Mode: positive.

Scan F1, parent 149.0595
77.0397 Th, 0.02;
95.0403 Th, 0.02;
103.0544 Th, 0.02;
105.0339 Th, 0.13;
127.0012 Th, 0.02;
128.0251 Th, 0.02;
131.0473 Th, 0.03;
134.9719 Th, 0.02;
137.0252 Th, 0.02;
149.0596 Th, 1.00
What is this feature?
Likely formula C9H8O2 ([M+H]+, ion C9H9O2+). It comes off at 0.5 min.

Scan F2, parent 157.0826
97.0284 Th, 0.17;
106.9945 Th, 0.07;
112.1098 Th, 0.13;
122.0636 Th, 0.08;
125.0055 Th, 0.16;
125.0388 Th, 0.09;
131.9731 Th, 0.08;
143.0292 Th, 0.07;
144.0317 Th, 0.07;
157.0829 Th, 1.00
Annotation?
Tentative composition C6H14NaO3+. The call may need more than this one scan. It comes off at 0.6 min.

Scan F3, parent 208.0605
105.0352 Th, 0.12;
131.0047 Th, 0.09;
153.0366 Th, 0.06;
162.0547 Th, 1.00 (C9H8NO2+);
168.0837 Th, 0.06;
186.0410 Th, 0.06;
190.0504 Th, 0.13 (C10H8NO3+);
191.0531 Th, 0.07;
204.0578 Th, 0.06;
208.0586 Th, 0.19 (precursor)
Which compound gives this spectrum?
Likely formula C10H9NO4 ([M+H]+, ion C10H10NO4+). Estimated probability 0.80. It comes off at 0.7 min.

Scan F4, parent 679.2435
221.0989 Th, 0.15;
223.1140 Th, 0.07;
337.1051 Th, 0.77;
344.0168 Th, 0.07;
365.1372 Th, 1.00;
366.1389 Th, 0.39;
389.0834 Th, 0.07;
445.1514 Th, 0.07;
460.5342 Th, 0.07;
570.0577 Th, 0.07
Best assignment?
Tentative composition C35H35N8O5S+. Estimated probability 0.63. It comes off at 0.7 min.
Chance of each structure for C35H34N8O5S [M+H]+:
- 31% [C-]#[N+]C(=Cc1cc2c(s1)-c1ccc(N(C)CCOC(=O)NCc3ccc(COc4nc(N)nc5nc[nH]c45)cc3)cc1C2(C)C)C(=O)OC
- 12% COC(=O)C(C#N)=Cc1cc2c(s1)-c1ccc(N(C)CCOC(=O)NCc3ccc(COc4nc(N)nc5nc[nH]c45)cc3)cc1C2(C)C
- 57% something else

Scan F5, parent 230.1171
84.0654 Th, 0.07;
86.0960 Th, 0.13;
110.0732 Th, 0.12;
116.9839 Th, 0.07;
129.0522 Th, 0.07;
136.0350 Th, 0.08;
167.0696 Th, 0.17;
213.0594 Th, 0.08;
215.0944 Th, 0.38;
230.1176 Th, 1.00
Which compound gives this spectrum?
Tentative composition C14H16NO2+. It comes off at 0.7 min.

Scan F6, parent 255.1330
108.0840 Th, 0.09;
128.0675 Th, 0.09;
148.1105 Th, 0.80;
149.1134 Th, 0.13;
158.0972 Th, 0.13 (C11H12N+);
175.1237 Th, 1.00 (C11H15N2+);
191.1264 Th, 0.17;
195.0918 Th, 0.09;
219.1203 Th, 0.13;
237.1200 Th, 0.35
Identity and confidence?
Likely pyrraline, NC(CCCCn1c(C=O)ccc1CO)C(=O)O (C12H18N2O4, [M+H]+). Likely class: Carboxylic acids and derivatives. Estimated probability 0.79. It comes off at 0.8 min.
Chance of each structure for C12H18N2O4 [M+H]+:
- 79% pyrraline, NC(CCCCn1c(C=O)ccc1CO)C(=O)O
- 21% something else

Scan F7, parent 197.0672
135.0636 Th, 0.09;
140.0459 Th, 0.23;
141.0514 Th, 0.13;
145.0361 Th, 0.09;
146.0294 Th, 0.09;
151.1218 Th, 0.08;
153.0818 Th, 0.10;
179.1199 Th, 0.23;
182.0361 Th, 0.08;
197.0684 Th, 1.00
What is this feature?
Composition C7H9N4O3+; not identified further. A better scan would help confirm this. It comes off at 0.8 min.

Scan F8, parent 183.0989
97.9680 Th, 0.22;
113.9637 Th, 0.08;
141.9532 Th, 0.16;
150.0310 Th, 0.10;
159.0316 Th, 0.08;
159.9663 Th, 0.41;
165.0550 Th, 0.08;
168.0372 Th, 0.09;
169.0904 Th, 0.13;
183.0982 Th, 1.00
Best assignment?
Reads as inorganic or metal-containing ion. A better scan would help confirm this. Estimated probability 0.77. It comes off at 0.9 min.

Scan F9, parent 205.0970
130.0640 Th, 0.05;
142.0685 Th, 0.09;
144.0817 Th, 0.14 (C10H10N+);
146.0613 Th, 0.54;
147.0714 Th, 0.05;
159.0897 Th, 0.10;
161.0081 Th, 0.05;
188.0701 Th, 1.00 (C11H10NO2+);
189.0742 Th, 0.15;
205.0989 Th, 0.18 (precursor)
Identity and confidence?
Likely Tryptophan, NC(Cc1c[nH]c2ccccc12)C(=O)O (C11H12N2O2, [M+H]+). Likely class: Indoles and derivatives. A better scan would help confirm this. Estimated probability 0.87. It comes off at 0.9 min.
Chance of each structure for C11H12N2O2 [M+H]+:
- 87% Tryptophan, NC(Cc1c[nH]c2ccccc12)C(=O)O
- 13% something else

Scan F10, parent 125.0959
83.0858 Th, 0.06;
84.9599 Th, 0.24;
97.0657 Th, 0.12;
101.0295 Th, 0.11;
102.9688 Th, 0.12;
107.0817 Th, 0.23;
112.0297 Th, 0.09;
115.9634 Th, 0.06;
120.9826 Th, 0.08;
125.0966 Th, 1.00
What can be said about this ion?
Composition C8H13O+; not identified further. A better scan would help confirm this. It comes off at 0.9 min.

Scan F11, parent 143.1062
83.0854 Th, 0.03 (C6H11+);
85.0652 Th, 0.11 (C5H9O+);
97.1013 Th, 0.09 (C7H13+);
107.0858 Th, 0.11 (C8H11+);
111.0404 Th, 0.02;
121.9610 Th, 0.02;
125.0571 Th, 0.02;
125.0961 Th, 0.45 (C8H13O+);
127.0550 Th, 0.02;
143.1072 Th, 1.00 (precursor)
Best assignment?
Likely formula C8H14O2 ([M+H]+, ion C8H15O2+). A better scan would help confirm this. Estimated probability 0.74. It comes off at 1.0 min.

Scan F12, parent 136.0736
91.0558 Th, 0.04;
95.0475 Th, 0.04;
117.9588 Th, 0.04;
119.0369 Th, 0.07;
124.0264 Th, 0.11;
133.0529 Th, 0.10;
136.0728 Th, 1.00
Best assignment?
Tentative composition C6H11NNaO+. A better scan would help confirm this. It comes off at 1.0 min.

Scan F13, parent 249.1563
113.0715 Th, 0.09 (C5H9N2O+);
120.0799 Th, 0.17;
132.9233 Th, 0.10;
136.0727 Th, 1.00 (C6H11NNaO+);
137.0568 Th, 0.10 (C6H10NaO2+);
137.0766 Th, 0.09;
154.0779 Th, 0.08;
169.0513 Th, 0.13;
210.0415 Th, 0.09;
215.0233 Th, 0.18
What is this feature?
Tentative composition C12H22N2NaO2+. Another ion of the same compound would help confirm this. Estimated probability 0.79. It comes off at 1.0 min.

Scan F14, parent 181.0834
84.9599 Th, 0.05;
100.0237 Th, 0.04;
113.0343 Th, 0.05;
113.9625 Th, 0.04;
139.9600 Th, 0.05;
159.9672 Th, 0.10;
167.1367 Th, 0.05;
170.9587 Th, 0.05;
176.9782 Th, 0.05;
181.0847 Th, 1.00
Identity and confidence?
Reads as inorganic or metal-containing ion. A better scan would help confirm this. Estimated probability 0.78. It comes off at 1.1 min.

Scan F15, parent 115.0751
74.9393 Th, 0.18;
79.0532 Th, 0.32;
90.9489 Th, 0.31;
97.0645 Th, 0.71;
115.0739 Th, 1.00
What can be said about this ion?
Likely formula C6H10O2 ([M+H]+, ion C6H11O2+). It comes off at 1.1 min.

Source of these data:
Organism: Homo sapiens
Mass spectrometer: maXis
Preparation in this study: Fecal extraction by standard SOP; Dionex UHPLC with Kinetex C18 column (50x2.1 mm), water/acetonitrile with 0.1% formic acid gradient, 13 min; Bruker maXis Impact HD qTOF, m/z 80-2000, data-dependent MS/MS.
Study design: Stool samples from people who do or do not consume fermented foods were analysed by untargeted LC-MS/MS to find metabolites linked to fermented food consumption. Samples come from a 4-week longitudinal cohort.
Run details: material: feces
Title: Danone fermentation study
